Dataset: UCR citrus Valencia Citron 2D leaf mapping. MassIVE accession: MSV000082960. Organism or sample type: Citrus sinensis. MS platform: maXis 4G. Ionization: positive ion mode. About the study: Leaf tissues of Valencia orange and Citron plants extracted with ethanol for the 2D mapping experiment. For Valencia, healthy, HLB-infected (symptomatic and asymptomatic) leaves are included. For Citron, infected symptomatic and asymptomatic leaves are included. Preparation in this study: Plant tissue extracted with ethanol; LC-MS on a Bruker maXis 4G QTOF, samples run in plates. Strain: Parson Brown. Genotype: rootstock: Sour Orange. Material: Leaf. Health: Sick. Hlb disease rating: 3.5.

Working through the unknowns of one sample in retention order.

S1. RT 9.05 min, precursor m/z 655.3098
• 637.3021 → 100 (C37H41N4O6+ loss of H2O);
• 638.3038 → 36;
• 561.2770 → 18 (C36H37N2O4+ loss of CH6N2O3);
• 619.2949 → 18 (C37H39N4O5+ loss of 2 H2O);
• 564.2830 → 13 (C35H38N3O4+ loss of C2H5NO3);
• 639.3109 → 12;
• 519.2690 → 11 (C32H39O6+);
• 563.2706 → 11 (C32H39N2O7+ loss of C5H4N2);
• 463.2190 → 9;
• 476.1955 → 8 (C30H26N3O3+);
• 435.2139 → 8;
• 605.2654 → 7;
• 299.8925 → 7;
• 462.2433 → 6 (C32H32NO2+);
• 477.2356 → 6;
• 653.2785 → 6;
• 264.0475 → 6;
• 497.7137 → 6;
• 565.2824 → 6 (C34H37N4O4+ loss of C3H6O3);
• 594.2744 → 6;
• 474.2888 → 5;
• 478.2364 → 5;
• 406.2061 → 5;
• 489.2130 → 5;
• 504.8039 → 5;
• 572.7490 → 5;
• 405.2475 → 5 (C21H33N4O4+);
• 433.2319 → 5 (C23H33N2O6+);
• 356.1910 → 5;
• 431.6859 → 5;
• 445.1801 → 5 (C31H25O3+);
• 514.7789 → 5;
• 532.2121 → 5;
• 611.2698 → 5 (C36H39N2O7+ loss of CH4N2);
• 437.6960 → 5;
• 579.5777 → 5
Annotation: Best ion formula, uncertain: C37H43N4O7+. Confidence 0.57.

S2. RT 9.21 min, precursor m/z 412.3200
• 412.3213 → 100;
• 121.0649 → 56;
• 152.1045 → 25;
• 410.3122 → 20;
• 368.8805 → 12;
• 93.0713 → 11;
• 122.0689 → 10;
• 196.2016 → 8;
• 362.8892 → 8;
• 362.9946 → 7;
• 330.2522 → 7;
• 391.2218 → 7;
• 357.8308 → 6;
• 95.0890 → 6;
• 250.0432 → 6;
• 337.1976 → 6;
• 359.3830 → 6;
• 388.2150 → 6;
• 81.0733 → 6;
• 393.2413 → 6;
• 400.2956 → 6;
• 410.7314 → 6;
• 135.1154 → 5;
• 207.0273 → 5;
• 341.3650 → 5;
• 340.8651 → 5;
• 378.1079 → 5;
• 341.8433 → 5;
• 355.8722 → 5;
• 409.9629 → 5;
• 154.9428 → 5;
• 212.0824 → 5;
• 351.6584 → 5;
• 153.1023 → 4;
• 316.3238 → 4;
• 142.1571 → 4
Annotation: Ion formula C27H42NO2+; adduct and structure open.

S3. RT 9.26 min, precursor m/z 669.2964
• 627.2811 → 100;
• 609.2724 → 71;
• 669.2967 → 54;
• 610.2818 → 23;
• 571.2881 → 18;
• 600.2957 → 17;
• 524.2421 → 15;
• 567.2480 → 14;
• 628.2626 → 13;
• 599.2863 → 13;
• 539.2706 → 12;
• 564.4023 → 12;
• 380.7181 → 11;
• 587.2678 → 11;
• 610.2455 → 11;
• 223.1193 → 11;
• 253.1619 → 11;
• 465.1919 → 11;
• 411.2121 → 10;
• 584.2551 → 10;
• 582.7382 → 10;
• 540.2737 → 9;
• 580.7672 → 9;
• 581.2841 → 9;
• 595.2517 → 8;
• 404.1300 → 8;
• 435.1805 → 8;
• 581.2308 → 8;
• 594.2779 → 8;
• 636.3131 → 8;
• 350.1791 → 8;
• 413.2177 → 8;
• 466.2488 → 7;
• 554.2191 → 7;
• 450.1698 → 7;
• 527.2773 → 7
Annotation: Neutral losses: C2H2O to 627.2811, C2H4O2 to 609.2724.

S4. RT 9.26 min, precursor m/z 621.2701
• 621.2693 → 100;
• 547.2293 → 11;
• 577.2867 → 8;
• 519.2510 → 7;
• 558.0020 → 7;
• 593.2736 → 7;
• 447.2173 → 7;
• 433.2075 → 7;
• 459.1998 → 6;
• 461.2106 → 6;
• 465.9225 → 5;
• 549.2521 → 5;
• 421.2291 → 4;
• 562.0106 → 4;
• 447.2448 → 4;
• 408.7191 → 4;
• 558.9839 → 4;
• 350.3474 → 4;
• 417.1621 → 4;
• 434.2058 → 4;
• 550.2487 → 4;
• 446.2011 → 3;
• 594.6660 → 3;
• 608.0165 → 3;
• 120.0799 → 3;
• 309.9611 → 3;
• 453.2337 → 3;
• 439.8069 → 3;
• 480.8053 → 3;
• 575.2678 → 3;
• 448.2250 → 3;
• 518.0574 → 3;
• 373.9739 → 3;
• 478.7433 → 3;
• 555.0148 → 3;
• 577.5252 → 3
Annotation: Neutral losses: CO to 593.2736, CH2O2 to 575.2678.

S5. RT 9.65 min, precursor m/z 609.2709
• 609.2694 → 100 (C35H37N4O6+ (precursor));
• 591.2564 → 12 (C35H35N4O5+ loss of H2O);
• 531.2388 → 11 (C33H31N4O3+ loss of C2H6O3);
• 475.2155 → 11 (C30H27N4O2+);
• 476.2162 → 9 (C27H30N3O5+);
• 559.2324 → 7 (C34H31N4O4+ loss of CH6O2);
• 592.2596 → 6;
• 489.2261 → 6;
• 577.2480 → 5 (C34H33N4O5+ loss of CH4O);
• 464.7552 → 5;
• 521.2566 → 5 (C32H33N4O3+ loss of C3H4O3);
• 550.2548 → 5;
• 477.2453 → 5;
• 460.2234 → 4;
• 486.1994 → 4 (C28H28N3O5+);
• 607.2532 → 4;
• 448.2613 → 4;
• 490.2442 → 4;
• 430.1911 → 4 (C29H24N3O+);
• 423.7752 → 3;
• 574.1837 → 3;
• 421.2312 → 3;
• 447.1888 → 3;
• 591.4570 → 3;
• 499.3274 → 3;
• 485.2117 → 3;
• 495.2633 → 3;
• 514.7917 → 3;
• 241.2197 → 3;
• 244.1228 → 3;
• 445.3335 → 3;
• 549.2449 → 3 (C33H33N4O4+ loss of C2H4O2);
• 584.7497 → 3;
• 533.2308 → 3;
• 560.2229 → 3;
• 282.2793 → 3
Annotation: Best ion formula, uncertain: C35H37N4O6+. Likely class: Tetrapyrroles and derivatives. Confidence 0.60.

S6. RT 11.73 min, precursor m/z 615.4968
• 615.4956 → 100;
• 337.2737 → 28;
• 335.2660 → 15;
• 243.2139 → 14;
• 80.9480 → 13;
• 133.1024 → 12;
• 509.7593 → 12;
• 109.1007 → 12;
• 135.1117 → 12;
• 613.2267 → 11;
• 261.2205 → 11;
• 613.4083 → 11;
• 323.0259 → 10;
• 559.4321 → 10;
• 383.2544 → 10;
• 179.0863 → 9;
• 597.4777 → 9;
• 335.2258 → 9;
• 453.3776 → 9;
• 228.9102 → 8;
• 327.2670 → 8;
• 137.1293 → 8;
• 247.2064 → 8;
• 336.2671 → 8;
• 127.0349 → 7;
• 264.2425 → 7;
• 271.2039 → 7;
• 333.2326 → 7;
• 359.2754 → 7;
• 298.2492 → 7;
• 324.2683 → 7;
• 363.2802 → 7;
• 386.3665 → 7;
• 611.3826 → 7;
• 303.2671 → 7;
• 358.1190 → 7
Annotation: Best ion formula, uncertain: C39H67O5+.

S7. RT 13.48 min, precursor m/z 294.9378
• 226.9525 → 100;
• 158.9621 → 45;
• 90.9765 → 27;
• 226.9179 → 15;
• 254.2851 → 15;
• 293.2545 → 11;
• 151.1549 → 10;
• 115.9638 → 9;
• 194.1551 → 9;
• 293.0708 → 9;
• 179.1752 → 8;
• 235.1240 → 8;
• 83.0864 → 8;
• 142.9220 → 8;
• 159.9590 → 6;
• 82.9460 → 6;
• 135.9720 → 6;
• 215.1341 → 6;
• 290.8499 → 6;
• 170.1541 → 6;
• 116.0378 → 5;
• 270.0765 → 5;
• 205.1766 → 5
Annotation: Probably not a sample metabolite as such: salt cluster ion, C4H4O8Na5+. A better scan would help confirm this. Confidence 0.94.

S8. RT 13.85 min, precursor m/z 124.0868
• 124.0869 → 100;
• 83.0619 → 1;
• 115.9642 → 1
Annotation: Best ion formula, uncertain: C6H10N3+. May be an in-source fragment.

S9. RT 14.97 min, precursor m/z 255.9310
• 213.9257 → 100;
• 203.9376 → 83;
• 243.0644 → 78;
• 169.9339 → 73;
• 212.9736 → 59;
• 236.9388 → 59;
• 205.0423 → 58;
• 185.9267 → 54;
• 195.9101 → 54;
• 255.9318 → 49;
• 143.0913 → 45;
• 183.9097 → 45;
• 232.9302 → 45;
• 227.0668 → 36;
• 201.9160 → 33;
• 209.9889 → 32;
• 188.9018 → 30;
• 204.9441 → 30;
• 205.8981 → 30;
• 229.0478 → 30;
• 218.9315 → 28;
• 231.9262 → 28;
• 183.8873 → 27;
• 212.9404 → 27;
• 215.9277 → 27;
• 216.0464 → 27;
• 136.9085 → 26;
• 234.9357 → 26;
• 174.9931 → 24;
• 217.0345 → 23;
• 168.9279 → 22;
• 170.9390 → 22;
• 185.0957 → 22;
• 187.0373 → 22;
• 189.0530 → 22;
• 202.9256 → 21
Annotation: Neutral losses: C2H4O2 to 195.9101.
